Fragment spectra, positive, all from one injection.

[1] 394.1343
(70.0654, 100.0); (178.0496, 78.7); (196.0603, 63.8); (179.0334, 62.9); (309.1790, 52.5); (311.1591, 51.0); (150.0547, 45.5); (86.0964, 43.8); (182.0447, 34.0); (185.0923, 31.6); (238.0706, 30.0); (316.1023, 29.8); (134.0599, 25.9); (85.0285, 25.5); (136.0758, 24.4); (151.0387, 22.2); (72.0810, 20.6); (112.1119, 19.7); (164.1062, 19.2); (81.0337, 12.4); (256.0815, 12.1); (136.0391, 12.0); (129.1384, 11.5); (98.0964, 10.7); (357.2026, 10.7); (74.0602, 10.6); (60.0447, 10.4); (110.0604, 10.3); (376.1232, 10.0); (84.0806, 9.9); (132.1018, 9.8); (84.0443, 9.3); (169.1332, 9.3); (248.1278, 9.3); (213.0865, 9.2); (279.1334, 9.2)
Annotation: Formula candidates: C16H20N5O7+ 0.09. Fragments with one fitting formula: 169.1332 C9H17N2O+, 136.0758 C8H10NO+, 132.1018 C6H14NO2+, 129.1384 C7H17N2+, 112.1119 C7H14N+, 110.0604 C6H8NO+, 98.0964 C6H12N+, 86.0964 C5H12N+, 85.0285 C4H5O2+, 84.0806 C5H10N+, 84.0443 C4H6NO+, 81.0337 C5H5O+, 74.0602 C3H8NO+, 72.0810 C4H10N+, 70.0654 C4H8N+, 60.0447 C2H6NO+. Elutes at 47 s.

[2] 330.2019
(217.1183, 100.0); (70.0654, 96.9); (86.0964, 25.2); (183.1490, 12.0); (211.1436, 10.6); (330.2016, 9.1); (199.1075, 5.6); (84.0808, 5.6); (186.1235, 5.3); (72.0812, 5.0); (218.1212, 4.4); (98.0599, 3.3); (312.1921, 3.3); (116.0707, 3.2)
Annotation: [M+H]+ of C15H27N3O5; a weak lead is Ile-Pro-Thr, CCC(C)C(N)C(=O)N1CCCC1C(=O)NC(C(=O)O)C(C)O or something close to it. Class: Carboxylic acids and derivatives. Elutes at 48 s.
Peak assignments: 330.2016: C15H28N3O5+ (precursor); 217.1183: C9H17N2O4+; 211.1436: C11H19N2O2+; 199.1075: C9H15N2O3+; 186.1235: C8H16N3O2+; 183.1490: C10H19N2O+; 86.0964: C5H12N+; 84.0808: C5H10N+; 72.0812: C4H10N+; 70.0654: C4H8N+
Candidates for C15H27N3O5 [M+H]+, with the chance of each: Ile-Pro-Thr, CCC(C)C(N)C(=O)N1CCCC1C(=O)NC(C(=O)O)C(C)O 0.61; Leu-Pro-Thr, CC(C)CC(N)C(=O)N1CCCC1C(=O)NC(C(=O)O)C(C)O 0.12; not listed 0.27

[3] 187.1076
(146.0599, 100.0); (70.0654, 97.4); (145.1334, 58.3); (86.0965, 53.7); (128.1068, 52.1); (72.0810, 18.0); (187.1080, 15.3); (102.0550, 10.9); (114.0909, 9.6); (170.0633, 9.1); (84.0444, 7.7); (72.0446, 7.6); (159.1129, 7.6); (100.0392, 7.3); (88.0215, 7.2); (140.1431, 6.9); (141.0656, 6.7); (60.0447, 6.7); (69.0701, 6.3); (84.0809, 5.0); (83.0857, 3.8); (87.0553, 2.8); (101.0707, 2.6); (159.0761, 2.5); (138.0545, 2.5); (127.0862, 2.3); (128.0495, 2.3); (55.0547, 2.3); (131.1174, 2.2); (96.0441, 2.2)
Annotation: Ion formula probably C8H15N2O3+. Elutes at 48 s.
Peak assignments: 187.1080: C8H15N2O3+ (precursor); 159.1129: C7H15N2O2+ loss of CO; 141.0656: C6H9N2O2+ loss of C2H6O; 128.1068: C7H14NO+ loss of CHNO2; 114.0909: C6H12NO+ loss of C2H3NO2; 102.0550: C4H8NO2+ loss of C4H7NO; 100.0392: C4H6NO2+ loss of C4H9NO; 86.0965: C5H12N+; 84.0809: C5H10N+; 84.0444: C4H6NO+; 72.0810: C4H10N+; 72.0446: C3H6NO+; 70.0654: C4H8N+; 69.0701: C5H9+; 60.0447: C2H6NO+

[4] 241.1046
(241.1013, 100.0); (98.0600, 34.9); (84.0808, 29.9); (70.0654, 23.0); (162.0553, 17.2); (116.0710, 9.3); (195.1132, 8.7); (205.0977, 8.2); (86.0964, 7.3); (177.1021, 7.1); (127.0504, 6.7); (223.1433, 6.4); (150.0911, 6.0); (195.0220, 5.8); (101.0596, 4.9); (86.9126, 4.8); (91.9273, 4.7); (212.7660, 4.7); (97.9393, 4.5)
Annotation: Fragments with one fitting formula: 150.0911 C9H12NO+, 116.0710 C5H10NO2+, 101.0596 C5H9O2+, 98.0600 C5H8NO+, 86.0964 C5H12N+, 84.0808 C5H10N+, 70.0654 C4H8N+. Elutes at 48 s.

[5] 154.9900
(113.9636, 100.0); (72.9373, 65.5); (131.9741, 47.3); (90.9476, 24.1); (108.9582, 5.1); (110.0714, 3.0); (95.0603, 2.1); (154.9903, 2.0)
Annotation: Likely inorganic or metal-containing ion. Elutes at 49 s.

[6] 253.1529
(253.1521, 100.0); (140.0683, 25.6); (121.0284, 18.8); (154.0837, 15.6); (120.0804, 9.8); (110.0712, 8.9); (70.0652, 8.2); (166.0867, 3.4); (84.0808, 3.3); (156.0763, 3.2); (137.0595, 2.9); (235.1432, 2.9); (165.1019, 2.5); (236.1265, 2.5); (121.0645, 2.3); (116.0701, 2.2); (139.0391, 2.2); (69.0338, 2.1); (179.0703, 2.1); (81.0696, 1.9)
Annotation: Ion formula probably C11H22N2NaO3+. Elutes at 49 s.
Peak assignments: 253.1521: C11H22N2NaO3+ (precursor); 236.1265: C11H19NNaO3+ loss of NH3; 166.0867: C9H12NO2+ loss of C2H10NNaO; 165.1019: C9H13N2O+ loss of C2H9NaO2; 154.0837: C6H13NNaO2+ loss of C5H9NO; 140.0683: C5H11NNaO2+; 139.0391: C7H7O3+; 137.0595: C8H9O2+; 121.0645: C8H9O+; 121.0284: C7H5O2+; 120.0804: C8H10N+; 116.0701: C5H10NO2+; 84.0808: C5H10N+; 81.0696: C6H9+; 70.0652: C4H8N+; 69.0338: C4H5O+

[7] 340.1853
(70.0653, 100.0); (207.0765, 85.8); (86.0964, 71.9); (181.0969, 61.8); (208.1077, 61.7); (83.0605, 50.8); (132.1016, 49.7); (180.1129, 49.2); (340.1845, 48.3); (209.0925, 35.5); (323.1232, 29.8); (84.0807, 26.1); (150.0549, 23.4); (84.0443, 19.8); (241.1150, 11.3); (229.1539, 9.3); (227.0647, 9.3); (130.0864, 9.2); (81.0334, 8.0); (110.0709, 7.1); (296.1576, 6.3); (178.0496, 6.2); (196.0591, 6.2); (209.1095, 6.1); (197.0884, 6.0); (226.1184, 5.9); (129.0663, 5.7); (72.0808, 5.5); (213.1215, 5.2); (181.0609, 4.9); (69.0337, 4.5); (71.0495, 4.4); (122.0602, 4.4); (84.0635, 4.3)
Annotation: Formula candidates: C16H26N3O5+ 0.08. Fragments with one fitting formula: 132.1016 C6H14NO2+, 130.0864 C6H12NO2+, 129.0663 C5H9N2O2+, 110.0709 C5H8N3+, 86.0964 C5H12N+, 84.0807 C5H10N+, 84.0443 C4H6NO+, 83.0605 C4H7N2+, 81.0334 C5H5O+, 72.0808 C4H10N+, 70.0653 C4H8N+. Elutes at 49 s.

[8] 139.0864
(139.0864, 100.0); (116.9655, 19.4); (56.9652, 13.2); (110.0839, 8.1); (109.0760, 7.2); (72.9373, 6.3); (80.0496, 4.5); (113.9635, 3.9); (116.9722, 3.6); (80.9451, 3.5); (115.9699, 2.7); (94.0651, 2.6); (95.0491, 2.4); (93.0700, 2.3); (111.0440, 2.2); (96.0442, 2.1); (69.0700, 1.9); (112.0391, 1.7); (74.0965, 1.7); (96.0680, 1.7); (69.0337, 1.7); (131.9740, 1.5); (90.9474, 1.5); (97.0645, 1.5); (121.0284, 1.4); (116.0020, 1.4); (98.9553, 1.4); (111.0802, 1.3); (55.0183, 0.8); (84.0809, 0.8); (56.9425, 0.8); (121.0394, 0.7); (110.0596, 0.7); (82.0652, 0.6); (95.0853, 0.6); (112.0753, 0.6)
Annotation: Ion formula probably C7H11N2O+. This spectrum alone may not be enough to confirm it. Elutes at 50 s.

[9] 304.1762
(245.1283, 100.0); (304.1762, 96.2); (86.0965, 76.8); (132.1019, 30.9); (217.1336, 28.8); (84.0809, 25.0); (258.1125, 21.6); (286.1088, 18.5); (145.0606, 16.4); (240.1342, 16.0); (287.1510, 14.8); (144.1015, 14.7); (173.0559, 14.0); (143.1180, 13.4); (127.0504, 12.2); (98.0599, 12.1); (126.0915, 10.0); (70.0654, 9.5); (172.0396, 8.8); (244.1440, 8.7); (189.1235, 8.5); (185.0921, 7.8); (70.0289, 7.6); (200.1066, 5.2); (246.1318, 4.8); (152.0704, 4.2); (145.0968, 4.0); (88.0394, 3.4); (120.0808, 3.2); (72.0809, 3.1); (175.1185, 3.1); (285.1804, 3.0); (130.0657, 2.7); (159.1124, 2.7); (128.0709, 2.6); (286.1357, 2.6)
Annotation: Ion formula probably C15H22N5O2+. Elutes at 51 s.
Peak assignments: 304.1762: C15H22N5O2+ (precursor); 287.1510: C15H19N4O2+ loss of NH3; 245.1283: C14H17N2O2+ loss of CH5N3; 244.1440: C14H18N3O+ loss of CH4N2O; 217.1336: C13H17N2O+ loss of C2H5N3O; 200.1066: C13H14NO+; 172.0396: C10H6NO2+; 152.0704: C8H10NO2+; 145.0968: C6H13N2O2+; 144.1015: C7H14NO2+; 143.1180: C7H15N2O+; 132.1019: C6H14NO2+; 127.0504: C5H7N2O2+; 126.0915: C7H12NO+; 98.0599: C5H8NO+; 86.0965: C5H12N+; 84.0809: C5H10N+; 70.0654: C4H8N+; 70.0289: C3H4NO+
Candidates for C15H21N5O2 [M+H]+, with the chance of each: N=C(N)NCCCC1NC(=O)C(Cc2ccccc2)NC1=O 0.41; not listed 0.59

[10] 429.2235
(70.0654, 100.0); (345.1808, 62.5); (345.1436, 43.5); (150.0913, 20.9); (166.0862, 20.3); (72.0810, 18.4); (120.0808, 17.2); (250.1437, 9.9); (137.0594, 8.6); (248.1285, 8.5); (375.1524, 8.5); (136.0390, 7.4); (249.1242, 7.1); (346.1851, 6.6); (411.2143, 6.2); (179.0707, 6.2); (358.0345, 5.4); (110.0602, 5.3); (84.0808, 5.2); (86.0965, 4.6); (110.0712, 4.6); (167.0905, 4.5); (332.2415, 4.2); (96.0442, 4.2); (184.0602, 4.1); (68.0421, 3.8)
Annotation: C20H33N2O8+; most likely C20H32N2O8 as [M+H]+. No structure assigned. A better scan would help confirm this. Elutes at 53 s.
Peak assignments: 345.1808: C19H25N2O4+ loss of CH8O4; 345.1436: C18H21N2O5+ loss of C2H12O3; 250.1437: C14H20NO3+; 249.1242: C13H17N2O3+; 248.1285: C14H18NO3+; 184.0602: C8H10NO4+; 179.0707: C10H11O3+; 166.0862: C9H12NO2+; 150.0913: C9H12NO+; 137.0594: C8H9O2+; 136.0390: C7H6NO2+; 120.0808: C8H10N+; 110.0602: C6H8NO+; 96.0442: C5H6NO+; 86.0965: C5H12N+; 84.0808: C5H10N+; 72.0810: C4H10N+; 70.0654: C4H8N+
Candidates for C20H32N2O8 [M+H]+, with the chance of each: COc1cc(CCC(=O)NCCCCNCC(=O)C(O)C(O)C(O)CO)ccc1O (in silico) 0.16; not listed 0.84

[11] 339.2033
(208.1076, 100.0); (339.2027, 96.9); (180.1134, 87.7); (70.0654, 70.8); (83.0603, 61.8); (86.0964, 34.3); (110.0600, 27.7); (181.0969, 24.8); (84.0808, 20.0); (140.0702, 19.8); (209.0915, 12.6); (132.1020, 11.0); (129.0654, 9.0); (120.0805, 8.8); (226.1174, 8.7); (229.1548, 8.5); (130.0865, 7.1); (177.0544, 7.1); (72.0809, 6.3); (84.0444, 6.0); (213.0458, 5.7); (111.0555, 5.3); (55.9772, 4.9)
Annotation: Fragments with one fitting formula: 140.0702 C7H10NO2+, 132.1020 C6H14NO2+, 130.0865 C6H12NO2+, 129.0654 C5H9N2O2+, 120.0805 C8H10N+, 111.0555 C5H7N2O+, 110.0600 C6H8NO+, 86.0964 C5H12N+, 84.0808 C5H10N+, 84.0444 C4H6NO+, 83.0603 C4H7N2+, 72.0809 C4H10N+, 70.0654 C4H8N+. Elutes at 53 s.

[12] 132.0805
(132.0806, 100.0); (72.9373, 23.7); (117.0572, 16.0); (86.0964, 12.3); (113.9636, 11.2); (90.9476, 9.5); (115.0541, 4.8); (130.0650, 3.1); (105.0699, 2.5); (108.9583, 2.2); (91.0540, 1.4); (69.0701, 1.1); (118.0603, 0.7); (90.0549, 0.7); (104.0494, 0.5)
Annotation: Ion formula probably C9H10N+. Elutes at 54 s.

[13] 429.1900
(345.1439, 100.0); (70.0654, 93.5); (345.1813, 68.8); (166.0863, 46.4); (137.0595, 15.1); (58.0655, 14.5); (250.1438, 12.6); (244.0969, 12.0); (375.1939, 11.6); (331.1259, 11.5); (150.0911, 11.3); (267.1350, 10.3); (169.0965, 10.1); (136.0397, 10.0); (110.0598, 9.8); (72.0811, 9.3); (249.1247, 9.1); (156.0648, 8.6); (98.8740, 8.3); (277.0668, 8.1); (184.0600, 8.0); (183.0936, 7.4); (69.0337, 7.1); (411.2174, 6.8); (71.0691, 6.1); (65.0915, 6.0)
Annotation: Fragments with one fitting formula: 150.0911 C9H12NO+, 110.0598 C6H8NO+, 72.0811 C4H10N+, 70.0654 C4H8N+, 69.0337 C4H5O+, 58.0655 C3H8N+. Elutes at 54 s.

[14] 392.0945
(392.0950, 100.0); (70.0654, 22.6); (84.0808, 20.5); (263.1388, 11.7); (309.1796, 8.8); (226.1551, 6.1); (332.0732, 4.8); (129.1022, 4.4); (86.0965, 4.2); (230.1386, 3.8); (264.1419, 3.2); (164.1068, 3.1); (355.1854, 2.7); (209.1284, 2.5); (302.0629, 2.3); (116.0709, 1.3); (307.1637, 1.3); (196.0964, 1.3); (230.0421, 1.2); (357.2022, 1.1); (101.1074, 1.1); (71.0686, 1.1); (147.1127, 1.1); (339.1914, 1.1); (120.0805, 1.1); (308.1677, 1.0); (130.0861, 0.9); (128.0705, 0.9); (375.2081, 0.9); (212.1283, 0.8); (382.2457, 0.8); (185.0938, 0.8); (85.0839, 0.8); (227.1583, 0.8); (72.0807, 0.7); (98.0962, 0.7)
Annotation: Neutral losses: C2H4O2 to 332.0732. Fragments with one fitting formula: 164.1068 C10H14NO+, 129.1022 C6H13N2O+, 116.0709 C5H10NO2+, 101.1074 C5H13N2+, 86.0965 C5H12N+, 84.0808 C5H10N+, 70.0654 C4H8N+. Elutes at 55 s.

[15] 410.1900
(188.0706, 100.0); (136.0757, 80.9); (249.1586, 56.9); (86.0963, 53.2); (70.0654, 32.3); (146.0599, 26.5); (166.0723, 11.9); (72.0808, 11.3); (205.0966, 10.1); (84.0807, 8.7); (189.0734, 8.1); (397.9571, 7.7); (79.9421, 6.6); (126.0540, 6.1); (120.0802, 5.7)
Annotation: C19H28N3O7+; most likely C19H27N3O7 as [M+H]+. No structure assigned. Class: Polypeptides. Elutes at 55 s.
Peak assignments: 205.0966: C11H13N2O2+; 188.0706: C11H10NO2+; 146.0599: C9H8NO+; 136.0757: C8H10NO+; 126.0540: C6H8NO2+; 120.0802: C8H10N+; 86.0963: C5H12N+; 84.0807: C5H10N+; 72.0808: C4H10N+; 70.0654: C4H8N+
Candidates for C19H27N3O7 [M+H]+, with the chance of each: Leu-Tyr-Asp, CC(C)CC(N)C(=O)NC(Cc1ccc(O)cc1)C(=O)NC(CC(=O)O)C(=O)O 0.25; Ile-Tyr-Asp, CCC(C)C(N)C(=O)NC(Cc1ccc(O)cc1)C(=O)NC(CC(=O)O)C(=O)O 0.06; not listed 0.69

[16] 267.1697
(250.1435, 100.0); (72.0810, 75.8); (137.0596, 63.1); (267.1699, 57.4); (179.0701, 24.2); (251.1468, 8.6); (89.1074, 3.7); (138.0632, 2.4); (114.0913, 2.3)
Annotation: [M+H]+ of C14H22N2O3, probably COc1cc(CCC(=O)NCCCCN)ccc1O. Class: Phenols. Elutes at 55 s.
Peak assignments: 267.1699: C14H23N2O3+ (precursor); 250.1435: C14H20NO3+ loss of NH3; 179.0701: C10H11O3+ (piece *C(=O)CCc1ccc(O)c(OC)c1); 137.0596: C8H9O2+ (piece *Cc1ccc(O)c(OC)c1); 72.0810: C4H10N+ (piece *CCCCN)
Candidates for C14H22N2O3 [M+H]+, with the chance of each: COc1cc(CCC(=O)NCCCCN)ccc1O 0.77; not listed 0.23

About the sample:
Organism or sample type: Homo sapiens
MS platform: Q Exactive
Preparation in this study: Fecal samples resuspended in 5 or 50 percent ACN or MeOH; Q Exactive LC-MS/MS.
Extract: 5% methanol
Material: feces
Title: Fecal characterization test dataset
Keywords: feces
